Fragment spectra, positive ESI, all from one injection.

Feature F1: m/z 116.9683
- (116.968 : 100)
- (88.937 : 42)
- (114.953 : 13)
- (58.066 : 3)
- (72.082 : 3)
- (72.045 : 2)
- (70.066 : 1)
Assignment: Reads as inorganic or metal-containing ion. Eluted at 303 s.

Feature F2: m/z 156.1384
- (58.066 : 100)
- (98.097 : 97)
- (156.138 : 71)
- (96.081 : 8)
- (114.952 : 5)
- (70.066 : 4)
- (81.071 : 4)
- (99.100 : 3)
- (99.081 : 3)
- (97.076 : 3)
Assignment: Tentatively Triacetonamine, CC1(C)CC(=O)CC(C)(C)N1 (C9H17NO, [M+H]+). Eluted at 314 s.
Ranked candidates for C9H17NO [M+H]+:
- Triacetonamine, CC1(C)CC(=O)CC(C)(C)N1 0.66
- something else 0.34
Assigned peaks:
- 156.138 C9H18NO+ (precursor)
- 98.097 C6H12N+
- 96.081 C6H10N+
- 58.066 C3H8N+

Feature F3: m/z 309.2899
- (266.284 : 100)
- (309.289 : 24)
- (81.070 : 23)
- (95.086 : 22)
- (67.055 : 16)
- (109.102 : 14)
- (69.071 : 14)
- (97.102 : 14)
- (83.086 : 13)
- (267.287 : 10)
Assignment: Composition C19H37N2O+; not identified further. Likely class: Carboximidic acids and derivatives. Eluted at 321 s.
Assigned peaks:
- 309.289 C19H37N2O+ (precursor)
- 109.102 C8H13+
- 97.102 C7H13+
- 95.086 C7H11+
- 83.086 C6H11+
- 81.070 C6H9+
- 69.071 C5H9+
- 67.055 C5H7+

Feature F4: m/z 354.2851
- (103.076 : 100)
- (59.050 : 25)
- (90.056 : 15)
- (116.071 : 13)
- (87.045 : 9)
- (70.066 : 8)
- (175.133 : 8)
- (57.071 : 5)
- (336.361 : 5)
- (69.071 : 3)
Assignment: Likely formula C17H36O6 ([M+NH4]+, ion C17H40NO6+). Likely class: Organooxygen compounds. Eluted at 322 s.
Ranked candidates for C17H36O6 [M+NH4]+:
- CCCCOCCOCCOCOCCOCCOCCCC 0.48
- CC(C)COCCOCCOCOCCOCCOCC(C)C 0.05
- something else 0.47
Assigned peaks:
- 175.133 C9H19O3+
- 103.076 C5H11O2+
- 87.045 C4H7O2+
- 59.050 C3H7O+
- 57.071 C4H9+

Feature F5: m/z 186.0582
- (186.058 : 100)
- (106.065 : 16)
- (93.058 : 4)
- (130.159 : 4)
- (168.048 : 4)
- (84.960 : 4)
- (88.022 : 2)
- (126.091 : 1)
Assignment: Ion formula probably C8H12NO2S+. Eluted at 321 s.
Assigned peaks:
- 186.058 C8H12NO2S+ (precursor)
- 168.048 C8H10NOS+
- 126.091 C7H12NO+
- 106.065 C7H8N+
- 93.058 C6H7N+•
- 88.022 C3H6NS+

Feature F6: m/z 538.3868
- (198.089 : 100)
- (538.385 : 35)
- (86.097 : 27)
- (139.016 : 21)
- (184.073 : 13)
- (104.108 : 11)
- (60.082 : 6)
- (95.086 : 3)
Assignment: Likely formula C27H56NO7P ([M+H]+, ion C27H57NO7P+). Likely class: Glycerophospholipids. Eluted at 297 s.
Ranked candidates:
- CCCCCCCCCCCCCCCCOCC(COP(=O)(OC)OCC[N+](C)(C)C)OC(C)=O as [M]+ 0.12
- CCCCCCCCCCCCCCCCCC(=O)OCC(O)COP(=O)([O-])OCCC[N+](C)(C)C as [M+H]+ 0.05
- CCCCCCCCCCCCCCCCCC(=O)OCC(COP(=O)(O)OCC[N+](C)(C)C)OC as [M+H]+ 0.03
- something else 0.80
Assigned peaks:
- 538.385 C27H57NO7P+ (precursor)
- 198.089 C6H17NO4P+
- 184.073 C5H15NO4P+
- 139.016 C3H8O4P+
- 104.108 C5H14NO+
- 86.097 C5H12N+
- 60.082 C3H10N+

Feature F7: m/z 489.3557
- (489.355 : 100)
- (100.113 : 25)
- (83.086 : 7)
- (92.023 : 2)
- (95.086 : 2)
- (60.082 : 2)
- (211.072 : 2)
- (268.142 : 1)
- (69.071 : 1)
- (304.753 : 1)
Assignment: Composition C28H50NaO5+; not identified further. Another ion of the same compound would help confirm this. Eluted at 314 s.

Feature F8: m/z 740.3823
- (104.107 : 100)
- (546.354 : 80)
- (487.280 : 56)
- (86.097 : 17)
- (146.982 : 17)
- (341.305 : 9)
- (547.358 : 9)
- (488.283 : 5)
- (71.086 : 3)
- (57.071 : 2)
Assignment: By mass alone: 104.107 C5H14NO+, 86.097 C5H12N+. Possible markers: 104.107 (choline), 86.097 (leucine or isoleucine immonium). Eluted at 303 s.

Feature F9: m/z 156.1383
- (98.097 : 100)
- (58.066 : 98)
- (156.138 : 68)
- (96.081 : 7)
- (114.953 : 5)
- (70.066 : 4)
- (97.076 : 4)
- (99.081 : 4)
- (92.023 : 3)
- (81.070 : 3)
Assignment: Tentatively Triacetonamine, CC1(C)CC(=O)CC(C)(C)N1 (C9H17NO, [M+H]+). Eluted at 323 s.
Ranked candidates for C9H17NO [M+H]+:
- Triacetonamine, CC1(C)CC(=O)CC(C)(C)N1 0.66
- something else 0.34
Assigned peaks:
- 156.138 C9H18NO+ (precursor)
- 98.097 C6H12N+
- 96.081 C6H10N+
- 70.066 C4H8N+
- 58.066 C3H8N+

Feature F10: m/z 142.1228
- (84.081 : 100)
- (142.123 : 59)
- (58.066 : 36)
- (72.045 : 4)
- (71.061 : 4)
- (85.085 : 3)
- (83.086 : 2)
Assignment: Likely formula C8H15NO ([M+H]+, ion C8H16NO+). Eluted at 317 s.
Assigned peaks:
- 142.123 C8H16NO+ (precursor)
- 84.081 C5H10N+
- 72.045 C3H6NO+
- 58.066 C3H8N+

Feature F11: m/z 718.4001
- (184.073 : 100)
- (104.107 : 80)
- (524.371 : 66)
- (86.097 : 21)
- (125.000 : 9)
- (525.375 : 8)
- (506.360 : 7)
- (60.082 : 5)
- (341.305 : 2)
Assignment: By mass alone: 104.107 C5H14NO+, 86.097 C5H12N+. Possible markers: 104.107 (choline). Eluted at 305 s.

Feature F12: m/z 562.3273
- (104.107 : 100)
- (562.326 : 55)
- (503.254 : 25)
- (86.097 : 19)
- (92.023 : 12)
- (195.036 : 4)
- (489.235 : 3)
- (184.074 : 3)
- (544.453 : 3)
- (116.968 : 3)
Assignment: Tentatively the lipid LPC 18:0 (C26H54NO7P, [M+K]+). Eluted at 311 s.
Assigned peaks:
- 562.326 C26H54KNO7P+ (precursor)
- 104.107 C5H14NO+
- 86.097 C5H12N+

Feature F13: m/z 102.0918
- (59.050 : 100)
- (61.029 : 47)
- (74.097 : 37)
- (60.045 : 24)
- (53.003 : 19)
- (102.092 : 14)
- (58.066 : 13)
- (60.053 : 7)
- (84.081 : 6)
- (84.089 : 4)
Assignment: Ion formula probably C5H12NO+. Eluted at 296 s.
Assigned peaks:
- 102.092 C5H12NO+ (precursor)
- 84.081 C5H10N+
- 74.097 C4H12N+
- 60.045 C2H6NO+
- 59.050 C3H7O+
- 58.066 C3H8N+

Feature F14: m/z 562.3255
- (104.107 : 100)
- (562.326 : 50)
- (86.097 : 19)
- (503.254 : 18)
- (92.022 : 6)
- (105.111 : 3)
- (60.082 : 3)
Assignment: Tentatively the lipid LPC 18:0 (C26H54NO7P, [M+K]+). Eluted at 301 s.
Assigned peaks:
- 562.326 C26H54KNO7P+ (precursor)
- 503.254 C23H45KO7P+
- 104.107 C5H14NO+
- 86.097 C5H12N+

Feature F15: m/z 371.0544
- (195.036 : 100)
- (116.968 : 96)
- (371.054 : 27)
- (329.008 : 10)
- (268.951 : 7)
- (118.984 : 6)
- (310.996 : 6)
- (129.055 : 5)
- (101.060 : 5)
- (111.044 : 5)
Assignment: Reads as metal adduct ion. Eluted at 302 s.

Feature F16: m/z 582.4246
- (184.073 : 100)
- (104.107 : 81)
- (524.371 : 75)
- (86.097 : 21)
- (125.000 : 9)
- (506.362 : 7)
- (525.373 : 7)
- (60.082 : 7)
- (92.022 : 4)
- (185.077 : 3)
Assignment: By mass alone: 104.107 C5H14NO+, 86.097 C5H12N+, 60.082 C3H10N+. Possible markers: 104.107 (choline). Eluted at 303 s.

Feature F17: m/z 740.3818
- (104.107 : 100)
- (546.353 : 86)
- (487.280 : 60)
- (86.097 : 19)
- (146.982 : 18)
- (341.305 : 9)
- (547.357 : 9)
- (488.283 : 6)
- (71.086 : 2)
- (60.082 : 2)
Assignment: By mass alone: 104.107 C5H14NO+, 86.097 C5H12N+. Possible markers: 104.107 (choline), 86.097 (leucine or isoleucine immonium). Eluted at 294 s.

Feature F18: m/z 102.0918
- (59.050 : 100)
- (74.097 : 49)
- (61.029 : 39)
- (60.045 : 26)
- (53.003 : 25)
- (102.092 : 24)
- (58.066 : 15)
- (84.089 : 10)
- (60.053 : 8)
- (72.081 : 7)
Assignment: Ion formula probably C5H12NO+. Eluted at 319 s.
Assigned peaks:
- 102.092 C5H12NO+ (precursor)
- 74.097 C4H12N+
- 72.081 C4H10N+
- 60.045 C2H6NO+
- 59.050 C3H7O+
- 58.066 C3H8N+

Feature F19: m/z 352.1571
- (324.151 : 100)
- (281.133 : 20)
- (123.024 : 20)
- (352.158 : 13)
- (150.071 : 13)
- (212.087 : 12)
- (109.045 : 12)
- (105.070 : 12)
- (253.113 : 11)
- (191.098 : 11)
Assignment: By mass alone: 105.070 C8H9+. Eluted at 311 s.

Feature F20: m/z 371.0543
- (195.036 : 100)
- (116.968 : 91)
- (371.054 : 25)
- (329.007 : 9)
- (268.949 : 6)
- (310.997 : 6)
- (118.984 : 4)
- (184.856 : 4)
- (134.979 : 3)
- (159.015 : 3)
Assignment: Reads as metal adduct ion. Eluted at 320 s.

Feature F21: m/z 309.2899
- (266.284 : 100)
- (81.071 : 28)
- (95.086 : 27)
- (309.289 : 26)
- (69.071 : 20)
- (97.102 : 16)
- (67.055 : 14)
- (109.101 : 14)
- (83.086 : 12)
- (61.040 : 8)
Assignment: Composition C19H37N2O+; not identified further. Eluted at 307 s.
Assigned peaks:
- 309.289 C19H37N2O+ (precursor)
- 109.101 C8H13+
- 97.102 C7H13+
- 95.086 C7H11+
- 83.086 C6H11+
- 81.071 C6H9+
- 69.071 C5H9+
- 67.055 C5H7+

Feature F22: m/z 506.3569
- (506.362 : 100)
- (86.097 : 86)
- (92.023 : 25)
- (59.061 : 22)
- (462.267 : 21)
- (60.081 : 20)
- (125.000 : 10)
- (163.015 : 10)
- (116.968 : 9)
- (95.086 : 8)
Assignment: By mass alone: 95.086 C7H11+, 86.097 C5H12N+, 60.081 C3H10N+. Possible markers: 86.097 (leucine or isoleucine immonium). Eluted at 307 s.

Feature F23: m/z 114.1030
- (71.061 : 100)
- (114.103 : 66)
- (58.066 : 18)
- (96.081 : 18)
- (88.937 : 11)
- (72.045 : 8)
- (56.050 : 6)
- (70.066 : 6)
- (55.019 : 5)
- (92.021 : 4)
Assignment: Likely formula C5H11N3 ([M+H]+, ion C5H12N3+). Eluted at 310 s.
Assigned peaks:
- 114.103 C5H12N3+ (precursor)
- 71.061 C3H7N2+
- 70.066 C4H8N+
- 58.066 C3H8N+
- 56.050 C3H6N+

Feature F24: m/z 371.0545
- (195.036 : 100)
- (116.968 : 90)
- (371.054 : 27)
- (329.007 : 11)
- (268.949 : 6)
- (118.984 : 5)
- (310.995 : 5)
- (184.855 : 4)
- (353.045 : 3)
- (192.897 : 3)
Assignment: Reads as metal adduct ion. Eluted at 312 s.

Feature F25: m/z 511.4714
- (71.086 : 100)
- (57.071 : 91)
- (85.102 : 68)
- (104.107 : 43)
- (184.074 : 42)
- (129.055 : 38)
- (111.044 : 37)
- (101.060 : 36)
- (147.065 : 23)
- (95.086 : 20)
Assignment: By mass alone: 129.055 C6H9O3+, 111.044 C6H7O2+, 104.107 C5H14NO+, 101.060 C5H9O2+, 95.086 C7H11+, 85.102 C6H13+, 71.086 C5H11+. Possible markers: 104.107 (choline). Eluted at 308 s.

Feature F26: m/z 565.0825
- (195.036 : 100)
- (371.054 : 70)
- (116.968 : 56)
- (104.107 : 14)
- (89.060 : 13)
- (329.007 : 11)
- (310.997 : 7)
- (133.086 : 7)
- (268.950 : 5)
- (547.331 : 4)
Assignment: By mass alone: 133.086 C6H13O3+, 104.107 C5H14NO+, 89.060 C4H9O2+. Eluted at 305 s.

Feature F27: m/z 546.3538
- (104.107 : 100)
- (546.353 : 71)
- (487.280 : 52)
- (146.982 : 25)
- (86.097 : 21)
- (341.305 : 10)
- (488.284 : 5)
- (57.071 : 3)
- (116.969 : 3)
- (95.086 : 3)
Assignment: Likely formula C26H54NO7P ([M+Na]+, ion C26H54NNaO7P+). Likely class: Glycerophospholipids. Eluted at 326 s.
Assigned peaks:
- 546.353 C26H54NNaO7P+ (precursor)
- 487.280 C23H45NaO7P+
- 341.305 C21H41O3+
- 146.982 C2H5NaO4P+
- 104.107 C5H14NO+
- 86.097 C5H12N+

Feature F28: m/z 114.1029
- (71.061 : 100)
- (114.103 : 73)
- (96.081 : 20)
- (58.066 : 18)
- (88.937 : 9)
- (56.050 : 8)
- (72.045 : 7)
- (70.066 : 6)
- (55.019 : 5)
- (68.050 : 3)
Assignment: Likely formula C5H11N3 ([M+H]+, ion C5H12N3+). Eluted at 320 s.
Assigned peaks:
- 114.103 C5H12N3+ (precursor)
- 71.061 C3H7N2+
- 70.066 C4H8N+
- 58.066 C3H8N+
- 56.050 C3H6N+

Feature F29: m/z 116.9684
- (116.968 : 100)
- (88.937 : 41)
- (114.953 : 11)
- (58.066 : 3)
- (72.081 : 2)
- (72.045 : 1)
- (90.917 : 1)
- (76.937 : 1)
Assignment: Reads as inorganic or metal-containing ion. Eluted at 312 s.

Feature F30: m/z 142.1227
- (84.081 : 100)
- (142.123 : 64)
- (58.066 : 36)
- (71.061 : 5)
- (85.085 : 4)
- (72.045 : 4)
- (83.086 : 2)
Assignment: Likely formula C8H15NO ([M+H]+, ion C8H16NO+). Eluted at 308 s.
Assigned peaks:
- 142.123 C8H16NO+ (precursor)
- 84.081 C5H10N+
- 58.066 C3H8N+

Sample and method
Organism: Homo sapiens
Acquired on: Q-Exactive MS
Study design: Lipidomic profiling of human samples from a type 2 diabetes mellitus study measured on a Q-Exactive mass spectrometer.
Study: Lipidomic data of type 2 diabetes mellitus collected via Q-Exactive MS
